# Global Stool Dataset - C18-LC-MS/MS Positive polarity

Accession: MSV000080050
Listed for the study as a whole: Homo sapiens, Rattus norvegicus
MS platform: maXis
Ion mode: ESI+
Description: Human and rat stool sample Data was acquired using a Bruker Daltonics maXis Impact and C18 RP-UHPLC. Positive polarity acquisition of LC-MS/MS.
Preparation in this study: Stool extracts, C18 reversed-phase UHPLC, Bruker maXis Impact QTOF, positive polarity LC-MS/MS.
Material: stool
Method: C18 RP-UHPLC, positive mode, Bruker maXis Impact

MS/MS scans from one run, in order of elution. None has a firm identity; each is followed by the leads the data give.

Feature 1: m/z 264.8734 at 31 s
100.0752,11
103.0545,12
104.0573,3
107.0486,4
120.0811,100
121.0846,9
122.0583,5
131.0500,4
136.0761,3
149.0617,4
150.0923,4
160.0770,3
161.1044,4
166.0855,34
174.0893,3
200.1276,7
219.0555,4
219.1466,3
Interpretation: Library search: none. No formula scored well.

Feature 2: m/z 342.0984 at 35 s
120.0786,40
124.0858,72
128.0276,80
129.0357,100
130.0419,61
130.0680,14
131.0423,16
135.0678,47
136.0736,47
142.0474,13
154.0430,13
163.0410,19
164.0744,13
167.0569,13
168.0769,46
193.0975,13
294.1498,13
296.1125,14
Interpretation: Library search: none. No formula scored well. Low-mass fragments fit 124.0858 C6H10N3+.

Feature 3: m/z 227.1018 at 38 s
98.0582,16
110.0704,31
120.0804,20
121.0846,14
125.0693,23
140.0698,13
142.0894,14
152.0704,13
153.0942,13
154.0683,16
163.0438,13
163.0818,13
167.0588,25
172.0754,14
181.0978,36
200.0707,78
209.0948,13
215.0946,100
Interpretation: Tentative composition C10H15N2O4+. Much of the strong signal is not assigned to this ion.

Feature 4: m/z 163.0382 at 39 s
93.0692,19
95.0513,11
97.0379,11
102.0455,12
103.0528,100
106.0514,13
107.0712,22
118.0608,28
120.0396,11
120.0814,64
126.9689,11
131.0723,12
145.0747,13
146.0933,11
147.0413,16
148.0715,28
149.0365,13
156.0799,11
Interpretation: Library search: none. No formula scored well.

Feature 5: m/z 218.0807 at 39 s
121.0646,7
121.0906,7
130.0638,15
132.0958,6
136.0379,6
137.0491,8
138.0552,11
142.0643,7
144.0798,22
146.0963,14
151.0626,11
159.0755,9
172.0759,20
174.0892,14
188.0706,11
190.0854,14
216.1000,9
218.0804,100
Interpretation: The ion is C12H12NO3+.

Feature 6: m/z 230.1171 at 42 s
100.0232,3
109.0528,4
117.0553,4
128.0643,3
138.1281,4
144.0779,7
146.0927,8
150.0664,4
158.0948,6
172.0733,9
173.0788,3
182.0582,8
200.0704,33 (C12H10NO2+ loss of C2H6)
201.0714,7
214.0875,8
215.0934,100 (C13H13NO2+•)
216.0960,20
230.1180,69 (precursor)
Interpretation: Tentative composition C14H16NO2+. The call may need more than this one scan. (p = 0.84)

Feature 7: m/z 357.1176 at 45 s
111.0441,4 (C6H7O2+)
117.0321,4
119.0504,3
123.0438,63 (C7H7O2+)
124.0469,3
135.0438,9 (C8H7O2+)
136.0762,3
137.0584,7 (C8H9O2+)
139.0392,5 (C7H7O3+)
145.0281,10 (C9H5O2+)
147.0452,4
157.0464,3
163.0389,53 (C9H7O3+ loss of C7H14O6)
164.0430,6
165.0542,100 (C9H9O3+ loss of C7H12O6)
166.0566,8
178.0712,5
224.0777,3
Interpretation: Tentatively O=C(CCc1ccc(O)c(O)c1)OC1CC(O)(C(=O)O)CC(O)C1O or a related isomer (C16H20O9, [M+H]+). Likely class: Organooxygen compounds. (p = 0.51).
Structure candidates for C16H20O9 [M+H]+, most likely first: O=C(CCc1ccc(O)c(O)c1)OC1CC(O)(C(=O)O)CC(O)C1O (0.19) | O=C(CCc1ccc(O)c(O)c1)OC1C(O)CC(O)(C(=O)O)CC1O (in silico) (0.03) | other (0.78)

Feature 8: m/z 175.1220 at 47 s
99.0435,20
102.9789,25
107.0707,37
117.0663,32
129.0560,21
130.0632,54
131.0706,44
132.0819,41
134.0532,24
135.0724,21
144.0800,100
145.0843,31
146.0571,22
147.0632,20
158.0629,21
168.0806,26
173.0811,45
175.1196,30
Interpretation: Tentative composition C11H15N2+. Much of the strong signal is not assigned to this ion.

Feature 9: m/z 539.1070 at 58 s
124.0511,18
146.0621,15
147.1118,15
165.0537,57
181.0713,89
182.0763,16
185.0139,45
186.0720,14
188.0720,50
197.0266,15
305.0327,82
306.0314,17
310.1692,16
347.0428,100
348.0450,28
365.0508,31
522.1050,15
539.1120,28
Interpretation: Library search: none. No formula scored well. Low-mass fragments fit 147.1118 C6H15N2O2+.

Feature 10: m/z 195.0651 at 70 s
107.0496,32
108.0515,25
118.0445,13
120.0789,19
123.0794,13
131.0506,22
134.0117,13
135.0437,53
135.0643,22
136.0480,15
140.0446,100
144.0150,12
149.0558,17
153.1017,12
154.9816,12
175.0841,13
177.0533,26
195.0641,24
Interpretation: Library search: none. No formula scored well. Losses from the precursor: H2O to 177.0533, C2H4O2 to 135.0437. Low-mass fragments fit 107.0496 C7H7O+.

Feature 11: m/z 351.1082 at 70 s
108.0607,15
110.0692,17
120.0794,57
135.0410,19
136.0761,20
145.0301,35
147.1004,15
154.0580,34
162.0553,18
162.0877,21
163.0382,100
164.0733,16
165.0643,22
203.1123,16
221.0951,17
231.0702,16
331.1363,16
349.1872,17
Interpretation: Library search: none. No formula scored well. Low-mass fragments fit 136.0761 C8H10NO+. Often a marker: 136.0761 (tyrosine immonium); isomers are possible.

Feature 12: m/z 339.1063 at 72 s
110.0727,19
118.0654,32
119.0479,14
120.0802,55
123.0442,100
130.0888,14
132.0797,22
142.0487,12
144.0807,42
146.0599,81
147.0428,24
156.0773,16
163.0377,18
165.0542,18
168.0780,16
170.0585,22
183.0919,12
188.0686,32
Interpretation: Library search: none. Candidate ion formulas, none certain: C10H20N4O7P+ (93% of fragment height). Low-mass fragments fit 144.0807 C10H10N+, 142.0487 C6H8NO3+, 132.0797 C9H10N+, 123.0442 C7H7O2+, 120.0802 C8H10N+, 118.0654 C8H8N+. Often a marker: 120.0802 (phenylalanine immonium); isomers are possible.

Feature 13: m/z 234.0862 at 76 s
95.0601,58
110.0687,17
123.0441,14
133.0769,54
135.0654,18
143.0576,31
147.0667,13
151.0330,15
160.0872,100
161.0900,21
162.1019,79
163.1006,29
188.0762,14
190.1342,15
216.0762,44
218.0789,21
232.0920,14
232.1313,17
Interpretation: Tentative composition C11H12N3O3+.

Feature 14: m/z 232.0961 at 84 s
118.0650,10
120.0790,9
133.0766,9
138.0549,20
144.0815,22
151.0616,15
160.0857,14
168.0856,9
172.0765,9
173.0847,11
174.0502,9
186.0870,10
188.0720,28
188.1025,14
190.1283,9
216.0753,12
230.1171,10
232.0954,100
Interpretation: Tentative composition C13H14NO3+.

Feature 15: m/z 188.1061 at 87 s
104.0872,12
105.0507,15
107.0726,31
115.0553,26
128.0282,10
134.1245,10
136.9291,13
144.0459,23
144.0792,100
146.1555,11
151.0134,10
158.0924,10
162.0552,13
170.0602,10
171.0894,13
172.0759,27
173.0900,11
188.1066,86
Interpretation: Tentative composition C12H14NO+. This scan alone may not settle the call. Much of the strong signal is not assigned to this ion.

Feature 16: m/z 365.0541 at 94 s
123.0431,15 (C7H7O2+)
135.0416,16 (C6H5N3O+•)
136.0471,16
163.0370,19 (C7H5N3O2+•)
164.0478,15
165.0536,66 (C9H9O3+)
166.0592,16
180.0126,14
184.0047,35
185.0107,67
197.0284,24 (C12H7NS+•)
272.0533,18
293.0322,14 (C11H9N4O4S+ loss of C3H4O2)
305.0323,100 (C12H9N4O4S+ loss of C2H4O2)
306.0357,15
319.0479,14 (C13H11N4O4S+ loss of CH2O2)
329.0322,16 (C14H9N4O4S+ loss of 2 H2O)
347.0434,32 (C14H11N4O5S+ loss of H2O)
Interpretation: Likely formula C14H12N4O6S ([M+H]+, ion C14H13N4O6S+). (p = 0.72)

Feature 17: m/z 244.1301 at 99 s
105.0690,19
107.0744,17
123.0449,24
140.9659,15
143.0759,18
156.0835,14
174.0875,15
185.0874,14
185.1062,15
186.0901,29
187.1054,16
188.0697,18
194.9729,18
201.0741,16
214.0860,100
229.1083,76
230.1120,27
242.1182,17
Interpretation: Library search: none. No formula scored well. Low-mass fragments fit 105.0690 C8H9+.

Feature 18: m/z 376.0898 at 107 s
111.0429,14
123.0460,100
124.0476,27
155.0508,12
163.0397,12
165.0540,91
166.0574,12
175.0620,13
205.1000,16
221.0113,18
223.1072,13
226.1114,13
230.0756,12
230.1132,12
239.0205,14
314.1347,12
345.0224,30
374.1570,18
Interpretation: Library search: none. No formula scored well.

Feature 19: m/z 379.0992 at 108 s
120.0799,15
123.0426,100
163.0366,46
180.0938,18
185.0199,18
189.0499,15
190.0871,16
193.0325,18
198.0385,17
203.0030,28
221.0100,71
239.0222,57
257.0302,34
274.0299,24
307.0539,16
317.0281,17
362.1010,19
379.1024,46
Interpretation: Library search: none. No formula scored well. Low-mass fragments fit 120.0799 C8H10N+. Often a marker: 120.0799 (phenylalanine immonium); isomers are possible.

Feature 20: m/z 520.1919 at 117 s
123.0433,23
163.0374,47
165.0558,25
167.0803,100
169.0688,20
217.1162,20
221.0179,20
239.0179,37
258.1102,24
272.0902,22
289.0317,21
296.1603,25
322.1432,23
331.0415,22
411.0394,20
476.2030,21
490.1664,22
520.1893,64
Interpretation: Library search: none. Candidate ion formulas, none certain: C24H30N3O10+ (83% of fragment height). Losses from the precursor: CO2 to 476.2030.

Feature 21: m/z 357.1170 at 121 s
95.0496,2
111.0441,7 (C6H7O2+)
117.0335,2
119.0499,2
121.0271,3
123.0439,74 (C7H7O2+)
124.0464,8
129.0535,3
135.0435,8 (C8H7O2+)
137.0606,7
139.0374,4
145.0279,5 (C9H5O2+)
147.0435,3
157.0486,4
163.0381,34 (C9H7O3+ loss of C7H14O6)
164.0421,5
165.0544,100 (C9H9O3+ loss of C7H12O6)
166.0573,10
Interpretation: Tentatively O=C(CCc1ccc(O)c(O)c1)OC1CC(O)(C(=O)O)CC(O)C1O or a related isomer (C16H20O9, [M+H]+). Likely class: Organooxygen compounds. (p = 0.51).
Structure candidates for C16H20O9 [M+H]+, most likely first: O=C(CCc1ccc(O)c(O)c1)OC1CC(O)(C(=O)O)CC(O)C1O (0.20) | O=C(CCc1ccc(O)c(O)c1)OC1C(O)CC(O)(C(=O)O)CC1O (in silico) (0.03) | other (0.77)

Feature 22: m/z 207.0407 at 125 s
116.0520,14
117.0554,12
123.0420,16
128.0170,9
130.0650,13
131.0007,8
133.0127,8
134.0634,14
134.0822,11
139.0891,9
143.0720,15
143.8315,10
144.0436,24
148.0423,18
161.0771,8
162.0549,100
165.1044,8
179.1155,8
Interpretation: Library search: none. No formula scored well.

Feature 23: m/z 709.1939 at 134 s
147.0451,16
163.0376,27 (C9H7O3+)
165.0551,61 (C9H9O3+)
175.0593,15 (C7H11O5+)
217.0846,13 (C13H13O3+)
233.0477,28
255.0647,29 (C15H11O4+)
265.0510,15
283.0598,100 (C16H11O5+)
284.0626,11
295.0593,15 (C17H11O5+)
297.0743,11 (C17H13O5+)
301.0698,27 (C16H13O6+)
325.0688,49 (C18H13O6+)
326.0782,12 (C18H14O6+•)
343.0768,20
352.1098,14 (C24H16O3+•)
517.1305,18 (C25H25O12+ loss of C7H12O6)
Interpretation: Tentative composition C32H37O18+. (p = 0.55)

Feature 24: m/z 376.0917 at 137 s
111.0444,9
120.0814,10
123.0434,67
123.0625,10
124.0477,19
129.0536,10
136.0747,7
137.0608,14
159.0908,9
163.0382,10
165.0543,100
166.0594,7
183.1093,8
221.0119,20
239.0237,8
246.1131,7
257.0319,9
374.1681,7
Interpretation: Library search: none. No formula scored well. Low-mass fragments fit 159.0908 C10H11N2+, 120.0814 C8H10N+, 111.0444 C6H7O2+.

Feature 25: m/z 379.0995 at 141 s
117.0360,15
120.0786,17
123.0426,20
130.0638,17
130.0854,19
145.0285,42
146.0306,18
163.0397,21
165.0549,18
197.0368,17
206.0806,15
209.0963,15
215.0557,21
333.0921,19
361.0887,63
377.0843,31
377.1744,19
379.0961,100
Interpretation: The ion is C16H20NaO9+. This ion alone may not settle the call.
